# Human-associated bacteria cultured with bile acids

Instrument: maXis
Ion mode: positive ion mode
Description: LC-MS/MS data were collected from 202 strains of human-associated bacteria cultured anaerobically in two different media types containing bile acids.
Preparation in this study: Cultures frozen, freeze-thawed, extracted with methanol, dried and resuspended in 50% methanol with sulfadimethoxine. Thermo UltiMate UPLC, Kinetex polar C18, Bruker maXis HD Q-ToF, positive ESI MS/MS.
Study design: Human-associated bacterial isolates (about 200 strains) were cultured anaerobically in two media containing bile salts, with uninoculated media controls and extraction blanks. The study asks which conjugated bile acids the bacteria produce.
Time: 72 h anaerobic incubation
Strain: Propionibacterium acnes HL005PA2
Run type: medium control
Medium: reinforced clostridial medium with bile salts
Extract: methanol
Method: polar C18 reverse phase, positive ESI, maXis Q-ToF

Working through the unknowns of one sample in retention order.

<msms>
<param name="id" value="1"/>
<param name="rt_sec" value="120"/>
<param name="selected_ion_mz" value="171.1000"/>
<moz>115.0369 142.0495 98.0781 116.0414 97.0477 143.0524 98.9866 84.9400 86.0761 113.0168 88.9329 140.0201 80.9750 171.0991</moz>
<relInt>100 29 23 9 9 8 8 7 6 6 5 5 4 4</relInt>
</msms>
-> Ion formula probably C7H16NaO3+. Confidence 0.75.
Peak assignments: 171.0991 C7H16NaO3+ precursor | 115.0369 C3H8NaO3+
Structure candidates for C7H16O3 [M+Na]+, most likely first: 3-[(2-methylpropan-2-yl)oxy]propane-1,2-diol, CC(C)(C)OCC(O)CO 29% | 2-[(2-methylpropan-2-yl)oxy]propane-1,3-diol, CC(C)(C)OC(CO)CO 6% | other 65%

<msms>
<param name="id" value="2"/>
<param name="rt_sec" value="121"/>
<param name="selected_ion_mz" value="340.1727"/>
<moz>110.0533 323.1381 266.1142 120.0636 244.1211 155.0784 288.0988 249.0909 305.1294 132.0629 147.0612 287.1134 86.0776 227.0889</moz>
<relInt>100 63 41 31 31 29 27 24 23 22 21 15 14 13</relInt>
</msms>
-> No confident formula. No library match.

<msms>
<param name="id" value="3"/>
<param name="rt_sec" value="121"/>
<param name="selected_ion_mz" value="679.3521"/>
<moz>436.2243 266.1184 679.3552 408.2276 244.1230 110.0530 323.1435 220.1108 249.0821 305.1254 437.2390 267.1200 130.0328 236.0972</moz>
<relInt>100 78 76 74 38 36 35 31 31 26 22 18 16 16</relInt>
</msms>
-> Ion formula probably C29H47N10O9+. A better scan would help confirm this. Confidence 0.72.
Peak assignments: 679.3552 C29H47N10O9+ precursor | 266.1184 C17H16NO2+ | 249.0821 C7H13N4O6+ | 220.1108 C16H14N+
Structure candidates for C29H46N10O9 [M+H]+, most likely first: CC(C)CC(NC(=O)CNC(=O)C(CCC(N)=O)NC(=O)C(N)Cc1cnc[nH]1)C(=O)N1CCCC1C(=O)NC(CCC(N)=O)C(=O)O 25% | CC(NC(=O)C(NC(=O)C(Cc1cnc[nH]1)NC(=O)C(N)CCC(N)=O)C(C)C)C(=O)N1CCCC1C(=O)NC(CCC(N)=O)C(=O)O (in silico) 4% | other 71%

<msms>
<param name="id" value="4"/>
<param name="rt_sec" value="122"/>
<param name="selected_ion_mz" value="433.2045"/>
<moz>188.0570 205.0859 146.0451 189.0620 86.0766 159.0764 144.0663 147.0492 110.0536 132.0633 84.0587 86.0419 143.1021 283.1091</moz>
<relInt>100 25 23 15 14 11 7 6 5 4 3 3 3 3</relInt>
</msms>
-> By mass alone: 159.0764 C6H11N2O3+, 144.0663 C6H10NO3+. No confident formula. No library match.

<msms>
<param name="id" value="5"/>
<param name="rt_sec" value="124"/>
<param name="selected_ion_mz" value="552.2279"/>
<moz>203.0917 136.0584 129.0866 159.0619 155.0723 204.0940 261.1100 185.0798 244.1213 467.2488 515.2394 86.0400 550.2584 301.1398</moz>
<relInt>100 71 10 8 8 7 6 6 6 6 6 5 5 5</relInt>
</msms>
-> C24H34N5O10+; most likely C24H33N5O10 as [M+H]+. No structure assigned. A better scan would help confirm this. Confidence 0.78.
Peak assignments: 301.1398 C13H21N2O6+
Structure candidates for C24H33N5O10 [M+H]+, most likely first: CC(NC(=O)C(N)CC(=O)O)C(=O)NC(Cc1ccc(O)cc1)C(=O)N1CCCC1C(=O)NC(CO)C(=O)O 39% | other 61%

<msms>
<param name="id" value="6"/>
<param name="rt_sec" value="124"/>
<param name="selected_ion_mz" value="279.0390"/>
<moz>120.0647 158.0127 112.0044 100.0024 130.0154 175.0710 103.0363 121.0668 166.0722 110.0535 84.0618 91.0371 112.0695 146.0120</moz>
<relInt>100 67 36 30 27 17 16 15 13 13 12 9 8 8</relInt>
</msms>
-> By mass alone: 120.0647 C4H10NO3+, 100.0024 C3H2NO3+. No confident formula. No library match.

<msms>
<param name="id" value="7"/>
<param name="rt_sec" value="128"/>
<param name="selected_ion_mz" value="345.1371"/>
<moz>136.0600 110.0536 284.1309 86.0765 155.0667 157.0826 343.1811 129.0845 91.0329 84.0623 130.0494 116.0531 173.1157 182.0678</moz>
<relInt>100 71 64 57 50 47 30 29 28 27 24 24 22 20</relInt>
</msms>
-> By mass alone: 130.0494 C5H8NO3+. No confident formula. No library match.

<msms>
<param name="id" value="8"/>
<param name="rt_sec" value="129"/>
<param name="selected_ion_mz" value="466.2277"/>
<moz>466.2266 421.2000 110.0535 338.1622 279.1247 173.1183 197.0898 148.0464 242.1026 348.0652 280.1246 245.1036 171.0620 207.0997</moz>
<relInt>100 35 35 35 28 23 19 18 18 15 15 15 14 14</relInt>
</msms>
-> C19H33N5NaO7+; most likely C19H33N5O7 as [M+Na]+. No structure assigned. This ion alone may not settle the call. Confidence 0.85.
Peak assignments: 466.2266 C19H33N5NaO7+ precursor | 338.1622 C18H20N5O2+ | 280.1246 C8H18N5O6+ | 279.1247 C16H15N4O+ | 207.0997 C10H16NaO3+ | 197.0898 C7H14N2NaO3+

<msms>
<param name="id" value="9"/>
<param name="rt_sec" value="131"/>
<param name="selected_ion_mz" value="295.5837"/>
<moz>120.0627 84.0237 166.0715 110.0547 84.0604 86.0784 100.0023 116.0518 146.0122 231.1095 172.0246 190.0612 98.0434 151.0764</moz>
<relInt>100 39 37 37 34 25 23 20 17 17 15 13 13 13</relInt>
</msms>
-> No confident formula. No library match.

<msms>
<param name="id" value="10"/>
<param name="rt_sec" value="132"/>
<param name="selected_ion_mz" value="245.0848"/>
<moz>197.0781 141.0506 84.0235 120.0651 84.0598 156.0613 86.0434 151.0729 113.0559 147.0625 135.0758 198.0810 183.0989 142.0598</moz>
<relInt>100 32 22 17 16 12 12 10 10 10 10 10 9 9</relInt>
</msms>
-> By mass alone: 120.0651 C4H10NO3+. No confident formula. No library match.

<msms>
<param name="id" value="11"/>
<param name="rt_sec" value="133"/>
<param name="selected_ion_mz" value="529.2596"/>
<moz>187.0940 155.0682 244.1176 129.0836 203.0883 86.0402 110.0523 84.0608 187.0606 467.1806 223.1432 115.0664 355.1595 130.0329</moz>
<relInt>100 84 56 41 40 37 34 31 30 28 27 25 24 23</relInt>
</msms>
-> No confident formula. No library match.

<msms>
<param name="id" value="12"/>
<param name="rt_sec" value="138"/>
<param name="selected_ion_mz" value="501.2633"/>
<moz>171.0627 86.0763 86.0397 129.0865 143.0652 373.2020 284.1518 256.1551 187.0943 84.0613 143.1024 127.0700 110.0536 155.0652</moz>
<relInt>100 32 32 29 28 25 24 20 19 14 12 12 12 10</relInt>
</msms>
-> Ion formula probably C21H37N6O8+. A better scan would help confirm this.

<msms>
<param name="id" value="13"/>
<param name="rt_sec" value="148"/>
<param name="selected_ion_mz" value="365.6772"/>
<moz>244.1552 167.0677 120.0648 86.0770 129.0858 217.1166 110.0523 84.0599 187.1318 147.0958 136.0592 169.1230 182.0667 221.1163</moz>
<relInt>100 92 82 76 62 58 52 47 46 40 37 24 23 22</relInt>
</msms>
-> By mass alone: 120.0648 C4H10NO3+. No confident formula. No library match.

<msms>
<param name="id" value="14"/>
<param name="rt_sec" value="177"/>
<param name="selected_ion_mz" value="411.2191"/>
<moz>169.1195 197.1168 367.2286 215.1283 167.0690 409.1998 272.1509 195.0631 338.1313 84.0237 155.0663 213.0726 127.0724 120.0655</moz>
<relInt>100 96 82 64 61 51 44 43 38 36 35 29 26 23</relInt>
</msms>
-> Ion formula probably C23H28FN4O2+. A better scan would help confirm this.

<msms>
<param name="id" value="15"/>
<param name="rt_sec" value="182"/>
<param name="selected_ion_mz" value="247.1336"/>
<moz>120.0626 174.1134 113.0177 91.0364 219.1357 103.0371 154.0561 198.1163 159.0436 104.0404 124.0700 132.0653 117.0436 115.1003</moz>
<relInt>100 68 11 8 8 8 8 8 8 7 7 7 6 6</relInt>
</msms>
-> No confident formula. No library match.

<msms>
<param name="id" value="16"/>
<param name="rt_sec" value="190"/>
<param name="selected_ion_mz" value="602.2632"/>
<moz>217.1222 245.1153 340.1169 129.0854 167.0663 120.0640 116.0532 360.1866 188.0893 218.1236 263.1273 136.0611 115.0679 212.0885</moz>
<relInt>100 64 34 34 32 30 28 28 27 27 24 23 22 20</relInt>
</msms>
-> C29H40N5O7S+; most likely C29H39N5O7S as [M+H]+. No structure assigned. A better scan would help confirm this. Confidence 0.87.
Peak assignments: 263.1273 C15H19O4+ | 245.1153 C13H15N3O2+• | 217.1222 C14H17O2+ | 212.0885 C5H14N3O6+ | 167.0663 C4H11N2O5+ | 116.0532 C5H10NS+
Structure candidates for C29H39N5O7S [M+H]+, most likely first: CSCCC(NC(=O)C1CCC(=O)N1)C(=O)N1CCCC1C(=O)NC(Cc1ccccc1)C(=O)N1CCCC1C(=O)O (in silico) 18% | other 82%

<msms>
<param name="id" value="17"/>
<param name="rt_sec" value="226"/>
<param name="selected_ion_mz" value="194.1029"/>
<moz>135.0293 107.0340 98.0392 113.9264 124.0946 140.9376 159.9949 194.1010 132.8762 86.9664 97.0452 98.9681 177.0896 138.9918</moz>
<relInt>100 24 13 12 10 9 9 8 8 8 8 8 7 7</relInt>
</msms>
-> C8H12N5O+; most likely C8H11N5O as [M+H]+. No structure assigned. A better scan would help confirm this. Confidence 0.71.
Peak assignments: 135.0293 C5H3N4O+

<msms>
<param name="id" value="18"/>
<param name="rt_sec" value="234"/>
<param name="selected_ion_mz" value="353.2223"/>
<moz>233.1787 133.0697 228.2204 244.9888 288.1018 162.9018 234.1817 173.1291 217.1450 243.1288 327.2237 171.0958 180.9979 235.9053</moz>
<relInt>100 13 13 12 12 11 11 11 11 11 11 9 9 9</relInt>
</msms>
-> Ion formula probably C22H29N2O2+. Confidence 0.68.
Peak assignments: 233.1787 C15H23NO+• | 217.1450 C14H19NO+• | 173.1291 C8H17N2O2+

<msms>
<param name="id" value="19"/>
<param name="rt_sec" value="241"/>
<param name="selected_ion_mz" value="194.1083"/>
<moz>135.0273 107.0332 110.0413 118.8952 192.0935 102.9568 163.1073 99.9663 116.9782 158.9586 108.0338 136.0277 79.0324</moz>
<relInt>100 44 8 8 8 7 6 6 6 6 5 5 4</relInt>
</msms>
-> No confident formula. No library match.

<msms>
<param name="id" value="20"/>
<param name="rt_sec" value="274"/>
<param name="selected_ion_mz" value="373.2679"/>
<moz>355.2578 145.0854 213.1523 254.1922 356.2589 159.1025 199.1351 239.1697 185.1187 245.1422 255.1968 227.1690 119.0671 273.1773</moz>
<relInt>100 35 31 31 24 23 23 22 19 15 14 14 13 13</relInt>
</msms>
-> Losses from the precursor: H2O to 355.2578. Formula candidates: C19H37N2O5+, score 0.54. If right, neutral C19H36N2O5, [M+H]+. Assuming C19H37N2O5+: peaks explained: 355.2578 C19H35N2O4+, 159.1025 C8H15O3+, 145.0854 C7H13O3+. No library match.

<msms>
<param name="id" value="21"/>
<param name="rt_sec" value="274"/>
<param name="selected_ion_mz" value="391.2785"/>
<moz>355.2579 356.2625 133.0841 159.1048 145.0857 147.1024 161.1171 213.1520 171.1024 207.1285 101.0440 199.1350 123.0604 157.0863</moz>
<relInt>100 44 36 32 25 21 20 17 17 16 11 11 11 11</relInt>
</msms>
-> Losses from the precursor: 2 H2O to 355.2579. By mass alone: 171.1024 C9H15O3+, 157.0863 C8H13O3+, 147.1024 C7H15O3+. No confident formula. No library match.

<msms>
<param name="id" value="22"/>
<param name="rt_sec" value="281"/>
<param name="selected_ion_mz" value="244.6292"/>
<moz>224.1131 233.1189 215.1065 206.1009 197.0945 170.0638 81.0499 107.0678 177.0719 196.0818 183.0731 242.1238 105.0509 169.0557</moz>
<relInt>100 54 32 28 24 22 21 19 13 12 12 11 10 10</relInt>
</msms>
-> No confident formula. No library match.

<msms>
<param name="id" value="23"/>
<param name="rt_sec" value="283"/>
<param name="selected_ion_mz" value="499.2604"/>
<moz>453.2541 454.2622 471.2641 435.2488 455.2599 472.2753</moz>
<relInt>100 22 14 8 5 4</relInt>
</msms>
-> Losses from the precursor: CO to 471.2641, CH2O2 to 453.2541. No confident formula. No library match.

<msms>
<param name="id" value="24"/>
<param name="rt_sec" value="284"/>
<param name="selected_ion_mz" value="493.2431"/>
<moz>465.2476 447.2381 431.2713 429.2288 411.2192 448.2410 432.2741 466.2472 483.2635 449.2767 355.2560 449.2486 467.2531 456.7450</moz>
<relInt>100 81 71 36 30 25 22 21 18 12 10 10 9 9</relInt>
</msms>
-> Ion formula probably C27H33N4O5+. A better scan would help confirm this. Confidence 0.77.
Peak assignments: 465.2476 C26H33N4O4+ | 447.2381 C26H31N4O3+ | 429.2288 C26H29N4O2+ | 411.2192 C26H27N4O+

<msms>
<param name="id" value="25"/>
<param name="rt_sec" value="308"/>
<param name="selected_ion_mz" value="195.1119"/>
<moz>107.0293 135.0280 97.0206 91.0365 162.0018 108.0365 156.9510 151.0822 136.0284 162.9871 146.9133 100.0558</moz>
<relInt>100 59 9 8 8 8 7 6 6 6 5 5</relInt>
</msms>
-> Ion formula probably C10H15N2O2+. A better scan would help confirm this. Some main peaks are unassigned, so the spectrum may be mixed.

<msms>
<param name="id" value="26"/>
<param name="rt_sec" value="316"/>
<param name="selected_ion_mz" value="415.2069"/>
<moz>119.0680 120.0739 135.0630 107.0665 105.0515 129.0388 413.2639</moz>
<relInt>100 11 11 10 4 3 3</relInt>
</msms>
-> Ion formula probably C22H32NaO6+. A better scan would help confirm this.

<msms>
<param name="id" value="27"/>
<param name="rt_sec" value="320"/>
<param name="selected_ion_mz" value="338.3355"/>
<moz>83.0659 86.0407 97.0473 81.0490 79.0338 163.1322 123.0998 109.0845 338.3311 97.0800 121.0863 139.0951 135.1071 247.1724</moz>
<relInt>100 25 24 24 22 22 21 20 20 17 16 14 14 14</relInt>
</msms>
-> By mass alone: 121.0863 C5H13O3+. No confident formula. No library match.

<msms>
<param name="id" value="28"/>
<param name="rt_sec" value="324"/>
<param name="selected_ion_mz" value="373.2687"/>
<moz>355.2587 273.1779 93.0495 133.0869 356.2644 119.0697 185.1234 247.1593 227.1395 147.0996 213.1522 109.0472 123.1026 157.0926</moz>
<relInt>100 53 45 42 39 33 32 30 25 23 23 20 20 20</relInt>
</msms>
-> Ion formula probably C19H37N2O5+. Some main peaks are unassigned, so the spectrum may be mixed.

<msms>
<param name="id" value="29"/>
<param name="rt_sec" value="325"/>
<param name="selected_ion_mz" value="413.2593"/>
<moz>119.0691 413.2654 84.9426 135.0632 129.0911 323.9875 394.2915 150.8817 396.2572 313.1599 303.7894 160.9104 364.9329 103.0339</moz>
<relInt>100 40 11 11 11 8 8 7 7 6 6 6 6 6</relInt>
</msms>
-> By mass alone: 129.0911 C7H13O2+. No confident formula. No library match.
